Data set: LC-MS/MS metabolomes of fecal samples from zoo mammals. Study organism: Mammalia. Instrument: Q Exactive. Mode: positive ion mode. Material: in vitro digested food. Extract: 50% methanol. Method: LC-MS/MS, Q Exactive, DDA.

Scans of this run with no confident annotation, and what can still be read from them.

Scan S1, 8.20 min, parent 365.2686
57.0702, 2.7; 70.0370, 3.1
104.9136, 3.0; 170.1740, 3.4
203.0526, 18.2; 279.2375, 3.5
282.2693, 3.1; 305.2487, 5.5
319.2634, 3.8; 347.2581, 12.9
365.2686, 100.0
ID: Best ion formula, uncertain: C22H37O4+.

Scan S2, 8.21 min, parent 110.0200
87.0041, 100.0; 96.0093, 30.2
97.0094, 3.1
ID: Reads as magnesium adduct ion (MgC2H4N3O+). This scan alone may not settle the call.

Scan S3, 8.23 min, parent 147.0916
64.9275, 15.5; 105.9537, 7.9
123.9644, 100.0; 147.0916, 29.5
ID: Reads as inorganic or metal-containing ion.

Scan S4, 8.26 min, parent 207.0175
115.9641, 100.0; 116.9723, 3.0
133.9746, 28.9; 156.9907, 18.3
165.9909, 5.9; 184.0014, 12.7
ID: Reads as inorganic or metal-containing ion.

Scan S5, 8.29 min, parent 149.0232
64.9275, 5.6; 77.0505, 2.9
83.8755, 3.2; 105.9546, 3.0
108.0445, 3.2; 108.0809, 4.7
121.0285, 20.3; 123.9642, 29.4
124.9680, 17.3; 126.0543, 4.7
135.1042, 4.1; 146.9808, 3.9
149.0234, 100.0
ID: Best ion formula, uncertain: C8H5O3+. The call may need more than this one scan.

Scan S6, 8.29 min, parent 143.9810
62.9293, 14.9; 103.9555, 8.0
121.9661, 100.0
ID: Reads as inorganic or metal-containing ion.

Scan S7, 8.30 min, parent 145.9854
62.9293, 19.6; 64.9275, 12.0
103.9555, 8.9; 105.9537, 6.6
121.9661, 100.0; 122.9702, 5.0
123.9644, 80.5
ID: Reads as inorganic or metal-containing ion.

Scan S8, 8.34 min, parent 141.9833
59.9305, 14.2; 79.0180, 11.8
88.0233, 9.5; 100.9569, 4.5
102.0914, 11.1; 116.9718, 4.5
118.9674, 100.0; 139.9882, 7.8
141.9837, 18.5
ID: Reads as inorganic or metal-containing ion. This scan alone may not settle the call.
